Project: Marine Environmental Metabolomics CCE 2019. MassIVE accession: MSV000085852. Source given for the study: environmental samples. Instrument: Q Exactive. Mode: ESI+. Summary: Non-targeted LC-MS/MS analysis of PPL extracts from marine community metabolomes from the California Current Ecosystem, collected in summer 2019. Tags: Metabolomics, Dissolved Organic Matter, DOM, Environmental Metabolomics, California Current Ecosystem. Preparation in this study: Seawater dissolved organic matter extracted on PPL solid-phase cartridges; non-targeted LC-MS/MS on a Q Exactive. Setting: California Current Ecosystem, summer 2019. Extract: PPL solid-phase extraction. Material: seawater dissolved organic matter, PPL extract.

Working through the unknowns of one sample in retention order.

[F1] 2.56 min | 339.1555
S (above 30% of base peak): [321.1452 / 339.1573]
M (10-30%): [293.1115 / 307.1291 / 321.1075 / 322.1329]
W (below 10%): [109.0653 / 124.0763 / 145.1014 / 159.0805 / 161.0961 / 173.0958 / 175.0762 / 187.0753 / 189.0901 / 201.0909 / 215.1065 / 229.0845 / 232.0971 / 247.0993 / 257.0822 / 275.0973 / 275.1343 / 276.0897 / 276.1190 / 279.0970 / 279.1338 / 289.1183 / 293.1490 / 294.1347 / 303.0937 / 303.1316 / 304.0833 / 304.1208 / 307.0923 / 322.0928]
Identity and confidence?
Composition C16H23N2O6+; not identified further. Another ion of the same compound would help confirm this.

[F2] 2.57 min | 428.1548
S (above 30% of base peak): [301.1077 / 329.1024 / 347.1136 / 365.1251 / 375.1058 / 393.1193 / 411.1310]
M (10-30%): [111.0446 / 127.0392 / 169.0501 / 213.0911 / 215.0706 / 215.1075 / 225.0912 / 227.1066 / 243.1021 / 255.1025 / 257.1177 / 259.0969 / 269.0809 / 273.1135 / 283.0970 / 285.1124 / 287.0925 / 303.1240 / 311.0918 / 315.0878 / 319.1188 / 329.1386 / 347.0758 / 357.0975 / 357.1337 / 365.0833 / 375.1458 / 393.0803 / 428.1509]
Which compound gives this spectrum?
Ion C19H26NO10+, likely [M+NH4]+ of C19H22O10; structure open.
Peak assignments: 411.1310 C19H23O10+ (loss of NH3); 393.1193 C19H21O9+ (loss of H2O + NH3); 365.1251 C18H21O8+ (loss of CH5NO2); 357.0975 C19H17O7+ (loss of H9NO3); 347.1136 C18H19O7+ (loss of CH7NO3); 329.1024 C18H17O6+ (loss of CH9NO4); 319.1188 C17H19O6+; 315.0878 C17H15O6+; 311.0918 C18H15O5+; 303.1240 C17H19O5+; 301.1077 C17H17O5+; 287.0925 C16H15O5+; 285.1124 C17H17O4+; 283.0970 C17H15O4+; 273.1135 C16H17O4+; 269.0809 C16H13O4+; 259.0969 C15H15O4+; 257.1177 C16H17O3+; 255.1025 C16H15O3+; 243.1021 C15H15O3+; 227.1066 C15H15O2+; 225.0912 C15H13O2+; 215.1075 C14H15O2+; 215.0706 C13H11O3+; 213.0911 C14H13O2+; 169.0501 C8H9O4+; 127.0392 C6H7O3+; 111.0446 C6H7O2+

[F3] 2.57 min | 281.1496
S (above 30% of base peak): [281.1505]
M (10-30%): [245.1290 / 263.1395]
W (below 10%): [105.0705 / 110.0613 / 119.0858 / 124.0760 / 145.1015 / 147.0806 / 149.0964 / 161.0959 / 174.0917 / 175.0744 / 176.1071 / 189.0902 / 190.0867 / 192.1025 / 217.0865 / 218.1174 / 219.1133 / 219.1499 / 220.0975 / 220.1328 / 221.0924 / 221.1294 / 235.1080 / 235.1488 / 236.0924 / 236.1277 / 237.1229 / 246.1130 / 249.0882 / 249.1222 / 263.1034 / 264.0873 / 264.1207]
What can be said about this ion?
Composition C14H21N2O4+; not identified further. This scan alone may not settle the call.
Peak assignments: 281.1505 C14H21N2O4+ precursor; 263.1395 C14H19N2O3+ (loss of H2O); 246.1130 C14H16NO3+ (loss of H2O + NH3); 245.1290 C14H17N2O2+ (loss of 2 H2O); 236.0924 C12H14NO4+ (loss of C2H7N); 235.1080 C12H15N2O3+ (loss of C2H6O); 221.1294 C12H17N2O2+ (loss of C2H4O2); 221.0924 C11H13N2O3+ (loss of C3H8O); 220.0975 C12H14NO3+ (loss of C2H7NO); 219.1499 C13H19N2O+ (loss of CH2O3); 219.1133 C12H15N2O2+ (loss of C2H6O2); 218.1174 C13H16NO2+ (loss of CH5NO2); 217.0865 C13H13O3+ (loss of CH8N2O); 192.1025 C11H14NO2+ (loss of C3H7NO2); 190.0867 C11H12NO2+ (loss of C3H9NO2); 176.1071 C11H14NO+; 174.0917 C11H12NO+; 161.0959 C11H13O+; 149.0964 C10H13O+; 147.0806 C10H11O+; 145.1015 C11H13+; 124.0760 C7H10NO+; 119.0858 C9H11+; 110.0613 C6H8NO+; 105.0705 C8H9+

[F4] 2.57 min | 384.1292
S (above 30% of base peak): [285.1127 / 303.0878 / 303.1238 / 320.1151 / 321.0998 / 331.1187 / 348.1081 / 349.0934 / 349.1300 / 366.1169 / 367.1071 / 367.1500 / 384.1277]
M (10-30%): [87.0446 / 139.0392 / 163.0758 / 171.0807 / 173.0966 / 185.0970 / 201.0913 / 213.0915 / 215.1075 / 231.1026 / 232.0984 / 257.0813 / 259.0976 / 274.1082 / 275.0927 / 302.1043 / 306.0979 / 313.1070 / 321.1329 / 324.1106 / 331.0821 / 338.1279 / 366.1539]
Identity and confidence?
Ion formula probably C17H22NO9+.
Peak assignments: 384.1277 C17H22NO9+ precursor; 349.0934 C17H17O8+ (loss of H2O + NH3); 348.1081 C17H18NO7+ (loss of 2 H2O); 331.0821 C17H15O7+ (loss of 2 H2O + NH3); 320.1151 C16H18NO6+ (loss of CH2O2 + H2O); 306.0979 C15H16NO6+ (loss of C2H6O3); 303.0878 C16H15O6+ (loss of CH7NO3); 302.1043 C16H16NO5+ (loss of CH6O4); 275.0927 C15H15O5+; 274.1082 C15H16NO4+; 259.0976 C15H15O4+; 257.0813 C15H13O4+; 232.0984 C13H14NO3+; 231.1026 C14H15O3+; 215.1075 C14H15O2+; 213.0915 C14H13O2+; 201.0913 C13H13O2+; 185.0970 C13H13O+; 173.0966 C12H13O+; 171.0807 C12H11O+; 163.0758 C10H11O2+; 139.0392 C7H7O3+; 87.0446 C4H7O2+

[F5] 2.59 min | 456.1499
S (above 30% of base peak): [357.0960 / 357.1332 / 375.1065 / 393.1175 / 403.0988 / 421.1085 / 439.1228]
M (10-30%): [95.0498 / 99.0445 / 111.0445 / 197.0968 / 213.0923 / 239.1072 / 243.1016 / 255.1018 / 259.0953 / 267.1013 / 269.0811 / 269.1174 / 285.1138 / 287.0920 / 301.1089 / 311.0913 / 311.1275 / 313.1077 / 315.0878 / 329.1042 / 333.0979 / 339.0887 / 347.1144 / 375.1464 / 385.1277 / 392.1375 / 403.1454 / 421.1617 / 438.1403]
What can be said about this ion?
Ion formula probably C20H26NO11+.

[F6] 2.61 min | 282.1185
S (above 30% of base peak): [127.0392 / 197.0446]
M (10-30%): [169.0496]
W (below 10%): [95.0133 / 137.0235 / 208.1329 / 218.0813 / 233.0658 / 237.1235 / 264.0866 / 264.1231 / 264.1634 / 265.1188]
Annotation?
Ion C10H20NO8+, likely [M+NH4]+ of C10H16O8; structure open.
Peak assignments: 197.0446 C9H9O5+ (loss of CH11NO3); 169.0496 C8H9O4+; 137.0235 C7H5O3+; 127.0392 C6H7O3+

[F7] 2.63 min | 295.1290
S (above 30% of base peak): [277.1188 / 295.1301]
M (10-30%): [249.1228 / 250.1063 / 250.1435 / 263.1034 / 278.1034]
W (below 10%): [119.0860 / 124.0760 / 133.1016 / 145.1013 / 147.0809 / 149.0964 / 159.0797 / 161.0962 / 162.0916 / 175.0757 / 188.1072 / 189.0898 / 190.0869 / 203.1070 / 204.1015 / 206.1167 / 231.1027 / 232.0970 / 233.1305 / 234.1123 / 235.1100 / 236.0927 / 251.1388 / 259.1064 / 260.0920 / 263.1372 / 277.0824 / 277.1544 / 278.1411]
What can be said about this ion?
Ion C14H19N2O5+, likely [M+H]+ of C14H18N2O5; structure open. This scan alone may not settle the call.
Peak assignments: 295.1301 C14H19N2O5+ precursor; 278.1034 C14H16NO5+ (loss of NH3); 277.1188 C14H17N2O4+ (loss of H2O); 263.1034 C13H15N2O4+ (loss of CH4O); 260.0920 C14H14NO4+ (loss of H2O + NH3); 236.0927 C12H14NO4+ (loss of C2H5NO); 232.0970 C13H14NO3+ (loss of CH5NO2); 203.1070 C13H15O2+ (loss of CH4N2O3); 190.0869 C11H12NO2+; 188.1072 C12H14NO+; 175.0757 C11H11O2+; 162.0916 C10H12NO+; 161.0962 C11H13O+; 149.0964 C10H13O+; 147.0809 C10H11O+; 145.1013 C11H13+; 133.1016 C10H13+; 124.0760 C7H10NO+; 119.0860 C9H11+

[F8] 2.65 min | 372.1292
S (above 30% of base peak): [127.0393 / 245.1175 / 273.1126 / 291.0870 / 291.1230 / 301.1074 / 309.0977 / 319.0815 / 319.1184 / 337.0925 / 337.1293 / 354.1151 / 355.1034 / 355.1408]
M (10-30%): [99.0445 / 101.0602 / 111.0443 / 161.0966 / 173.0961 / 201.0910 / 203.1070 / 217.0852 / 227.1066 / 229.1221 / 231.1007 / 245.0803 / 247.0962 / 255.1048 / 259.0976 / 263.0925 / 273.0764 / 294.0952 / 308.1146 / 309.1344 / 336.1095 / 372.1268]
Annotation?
Composition C16H22NO9+; not identified further.
Peak assignments: 372.1268 C16H22NO9+ precursor; 355.1034 C16H19O9+ (loss of NH3); 337.0925 C16H17O8+ (loss of H2O + NH3); 336.1095 C16H18NO7+ (loss of 2 H2O); 319.0815 C16H15O7+ (loss of 2 H2O + NH3); 309.0977 C15H17O7+ (loss of CH5NO2); 308.1146 C15H18NO6+ (loss of CH2O2 + H2O); 291.0870 C15H15O6+ (loss of CH7NO3); 273.0764 C15H13O5+ (loss of CH9NO4); 263.0925 C14H15O5+; 259.0976 C15H15O4+; 245.1175 C15H17O3+; 229.1221 C15H17O2+; 227.1066 C15H15O2+; 203.1070 C13H15O2+; 201.0910 C13H13O2+; 173.0961 C12H13O+; 161.0966 C11H13O+; 127.0393 C6H7O3+; 111.0443 C6H7O2+; 101.0602 C5H9O2+; 99.0445 C5H7O2+

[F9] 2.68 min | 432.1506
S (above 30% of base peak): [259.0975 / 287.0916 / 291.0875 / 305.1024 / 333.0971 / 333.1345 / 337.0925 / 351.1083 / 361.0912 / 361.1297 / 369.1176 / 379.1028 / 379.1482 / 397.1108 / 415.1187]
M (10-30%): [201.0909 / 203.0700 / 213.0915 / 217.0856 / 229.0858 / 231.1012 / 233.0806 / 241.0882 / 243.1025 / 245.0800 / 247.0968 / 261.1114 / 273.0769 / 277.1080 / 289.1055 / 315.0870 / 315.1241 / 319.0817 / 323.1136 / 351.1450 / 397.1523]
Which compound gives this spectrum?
Composition C18H26NO11+; not identified further.
Peak assignments: 379.1482 C15H25NO10+•; 379.1028 C18H19O9+ (loss of 2 H2O + NH3); 351.1083 C17H19O8+ (loss of CH7NO3); 337.0925 C16H17O8+ (loss of C2H9NO3); 333.0971 C17H17O7+ (loss of CH9NO4); 323.1136 C16H19O7+; 319.0817 C16H15O7+; 315.0870 C17H15O6+; 305.1024 C16H17O6+; 291.0875 C15H15O6+; 287.0916 C16H15O5+; 277.1080 C15H17O5+; 273.0769 C15H13O5+; 259.0975 C15H15O4+; 247.0968 C14H15O4+; 243.1025 C15H15O3+; 229.0858 C14H13O3+; 213.0915 C14H13O2+; 203.0700 C12H11O3+; 201.0909 C13H13O2+

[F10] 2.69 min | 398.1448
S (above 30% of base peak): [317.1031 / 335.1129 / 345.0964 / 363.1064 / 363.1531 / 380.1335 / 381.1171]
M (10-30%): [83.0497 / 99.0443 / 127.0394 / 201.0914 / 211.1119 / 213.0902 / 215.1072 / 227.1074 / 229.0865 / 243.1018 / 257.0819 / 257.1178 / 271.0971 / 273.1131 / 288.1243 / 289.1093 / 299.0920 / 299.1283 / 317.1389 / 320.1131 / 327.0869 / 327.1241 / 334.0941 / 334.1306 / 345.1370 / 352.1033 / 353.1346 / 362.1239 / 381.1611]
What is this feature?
Composition C18H24NO9+; not identified further.
Peak assignments: 362.1239 C18H20NO7+ (loss of 2 H2O); 352.1033 C16H18NO8+ (loss of C2H6O); 335.1129 C17H19O7+ (loss of CH5NO2); 334.1306 C17H20NO6+ (loss of CH2O2 + H2O); 334.0941 C16H16NO7+ (loss of C2H8O2); 327.0869 C18H15O6+ (loss of H9NO3); 320.1131 C16H18NO6+ (loss of C2H6O3); 317.1031 C17H17O6+ (loss of CH7NO3); 299.0920 C17H15O5+ (loss of CH9NO4); 289.1093 C16H17O5+; 288.1243 C16H18NO4+; 273.1131 C16H17O4+; 271.0971 C16H15O4+; 257.1178 C16H17O3+; 257.0819 C15H13O4+; 243.1018 C15H15O3+; 229.0865 C14H13O3+; 227.1074 C15H15O2+; 215.1072 C14H15O2+; 211.1119 C15H15O+; 201.0914 C13H13O2+; 127.0394 C6H7O3+; 99.0443 C5H7O2+; 83.0497 C5H7O+

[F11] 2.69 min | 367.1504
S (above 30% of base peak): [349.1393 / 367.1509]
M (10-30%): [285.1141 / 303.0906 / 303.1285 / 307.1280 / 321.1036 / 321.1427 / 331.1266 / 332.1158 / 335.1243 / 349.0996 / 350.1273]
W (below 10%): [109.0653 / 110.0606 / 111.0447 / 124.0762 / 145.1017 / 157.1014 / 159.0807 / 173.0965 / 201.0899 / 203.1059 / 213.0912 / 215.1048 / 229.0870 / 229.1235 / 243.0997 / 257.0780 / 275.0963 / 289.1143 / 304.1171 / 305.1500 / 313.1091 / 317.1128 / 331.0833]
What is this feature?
Composition C17H23N2O7+; not identified further. This scan alone may not settle the call.

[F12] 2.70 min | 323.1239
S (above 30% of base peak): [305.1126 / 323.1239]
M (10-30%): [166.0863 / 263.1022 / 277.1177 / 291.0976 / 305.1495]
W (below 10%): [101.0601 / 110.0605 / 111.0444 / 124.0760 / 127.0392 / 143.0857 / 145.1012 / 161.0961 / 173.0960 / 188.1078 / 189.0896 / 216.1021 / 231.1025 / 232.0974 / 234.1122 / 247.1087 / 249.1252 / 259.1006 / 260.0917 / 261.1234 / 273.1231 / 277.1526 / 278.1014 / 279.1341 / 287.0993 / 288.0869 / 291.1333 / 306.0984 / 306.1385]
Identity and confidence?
Composition C15H19N2O6+; not identified further. This scan alone may not settle the call.

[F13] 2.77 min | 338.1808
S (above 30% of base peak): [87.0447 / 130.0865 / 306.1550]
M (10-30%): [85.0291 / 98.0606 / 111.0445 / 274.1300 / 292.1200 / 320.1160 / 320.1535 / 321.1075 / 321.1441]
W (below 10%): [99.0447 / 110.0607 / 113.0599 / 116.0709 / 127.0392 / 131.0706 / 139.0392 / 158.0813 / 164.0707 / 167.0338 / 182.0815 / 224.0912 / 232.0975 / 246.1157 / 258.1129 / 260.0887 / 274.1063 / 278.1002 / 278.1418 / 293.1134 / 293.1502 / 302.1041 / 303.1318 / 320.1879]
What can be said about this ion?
Ion formula probably C14H28NO8+. This spectrum alone may not be enough to confirm it.
Peak assignments: 306.1550 C13H24NO7+ (loss of CH4O); 274.1300 C12H20NO6+ (loss of C2H8O2); 182.0815 C9H12NO3+; 167.0338 C8H7O4+; 164.0707 C9H10NO2+; 158.0813 C7H12NO3+; 139.0392 C7H7O3+; 131.0706 C6H11O3+; 130.0865 C6H12NO2+; 127.0392 C6H7O3+; 116.0709 C5H10NO2+; 113.0599 C6H9O2+; 111.0445 C6H7O2+; 110.0607 C6H8NO+; 99.0447 C5H7O2+; 98.0606 C5H8NO+; 87.0447 C4H7O2+; 85.0291 C4H5O2+

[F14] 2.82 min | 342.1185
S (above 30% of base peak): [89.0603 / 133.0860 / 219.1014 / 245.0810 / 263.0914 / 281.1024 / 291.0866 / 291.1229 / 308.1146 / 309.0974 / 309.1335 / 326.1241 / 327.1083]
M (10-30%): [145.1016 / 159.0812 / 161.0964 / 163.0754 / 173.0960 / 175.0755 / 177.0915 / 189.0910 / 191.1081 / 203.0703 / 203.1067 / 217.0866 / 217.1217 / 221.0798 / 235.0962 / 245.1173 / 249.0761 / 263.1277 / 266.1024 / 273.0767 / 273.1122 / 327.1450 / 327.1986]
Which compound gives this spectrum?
Ion C15H20NO8+, likely [M+H]+ of C15H19NO8; structure open. This scan alone may not settle the call.
Peak assignments: 281.1024 C14H17O6+ (loss of CH3NO2); 266.1024 C13H16NO5+ (loss of C2H4O3); 263.0914 C14H15O5+ (loss of CH5NO3); 249.0761 C13H13O5+ (loss of C2H7NO3); 245.0810 C14H13O4+ (loss of CH7NO4); 219.1014 C13H15O3+; 217.0866 C13H13O3+; 203.1067 C13H15O2+; 203.0703 C12H11O3+; 191.1081 C12H15O2+; 189.0910 C12H13O2+; 177.0915 C11H13O2+; 175.0755 C11H11O2+; 173.0960 C12H13O+; 163.0754 C10H11O2+; 161.0964 C11H13O+; 159.0812 C11H11O+; 145.1016 C11H13+; 133.0860 C6H13O3+; 89.0603 C4H9O2+

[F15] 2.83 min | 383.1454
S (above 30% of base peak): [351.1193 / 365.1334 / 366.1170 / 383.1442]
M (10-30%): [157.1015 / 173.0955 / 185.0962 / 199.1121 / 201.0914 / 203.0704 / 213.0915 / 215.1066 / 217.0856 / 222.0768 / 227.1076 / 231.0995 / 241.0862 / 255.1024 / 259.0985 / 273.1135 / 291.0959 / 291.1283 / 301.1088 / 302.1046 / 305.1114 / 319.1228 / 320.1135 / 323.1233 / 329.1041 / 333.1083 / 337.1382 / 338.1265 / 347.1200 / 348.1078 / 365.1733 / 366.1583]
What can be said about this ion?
Ion formula probably C17H23N2O8+. This scan alone may not settle the call.
Peak assignments: 383.1442 C17H23N2O8+ precursor; 351.1193 C16H19N2O7+ (loss of CH4O); 348.1078 C17H18NO7+ (loss of H2O + NH3); 333.1083 C16H17N2O6+ (loss of CH6O2); 320.1135 C16H18NO6+ (loss of CH5NO2); 305.1114 C12H19NO8+•; 302.1046 C16H16NO5+ (loss of CH7NO3); 291.0959 C11H17NO8+•; 273.1135 C16H17O4+; 259.0985 C15H15O4+; 255.1024 C16H15O3+; 241.0862 C15H13O3+; 227.1076 C15H15O2+; 222.0768 C11H12NO4+; 215.1066 C14H15O2+; 213.0915 C14H13O2+; 203.0704 C12H11O3+; 201.0914 C13H13O2+; 199.1121 C14H15O+; 185.0962 C13H13O+; 157.1015 C12H13+

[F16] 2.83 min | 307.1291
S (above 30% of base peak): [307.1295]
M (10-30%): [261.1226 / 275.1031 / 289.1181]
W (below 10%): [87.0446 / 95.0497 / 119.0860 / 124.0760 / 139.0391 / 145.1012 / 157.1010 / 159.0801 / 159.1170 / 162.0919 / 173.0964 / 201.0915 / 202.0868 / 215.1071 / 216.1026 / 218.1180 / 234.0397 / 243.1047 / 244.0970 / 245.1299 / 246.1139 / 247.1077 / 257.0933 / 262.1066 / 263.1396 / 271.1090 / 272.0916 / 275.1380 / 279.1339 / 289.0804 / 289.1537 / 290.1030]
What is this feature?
Ion formula probably C15H19N2O5+.
Peak assignments: 307.1295 C15H19N2O5+ precursor; 290.1030 C15H16NO5+ (loss of NH3); 279.1339 C14H19N2O4+ (loss of CO); 275.1031 C14H15N2O4+ (loss of CH4O); 272.0916 C15H14NO4+ (loss of H2O + NH3); 271.1090 C15H15N2O3+ (loss of 2 H2O); 263.1396 C14H19N2O3+ (loss of CO2); 257.0933 C14H13N2O3+ (loss of CH6O2); 247.1077 C13H15N2O3+ (loss of C2H4O2); 246.1139 C14H16NO3+ (loss of CH3NO2); 245.1299 C14H17N2O2+ (loss of CH2O3); 244.0970 C14H14NO3+ (loss of CH5NO2); 234.0397 C11H8NO5+ (loss of C4H11N); 218.1180 C13H16NO2+ (loss of C2H3NO3); 216.1026 C13H14NO2+ (loss of C2H5NO3); 215.1071 C14H15O2+ (loss of CH4N2O3); 202.0868 C12H12NO2+; 201.0915 C13H13O2+; 173.0964 C12H13O+; 162.0919 C10H12NO+; 159.1170 C12H15+; 159.0801 C11H11O+; 157.1010 C12H13+; 145.1012 C11H13+; 139.0391 C7H7O3+; 124.0760 C7H10NO+; 119.0860 C9H11+; 95.0497 C6H7O+; 87.0446 C4H7O2+
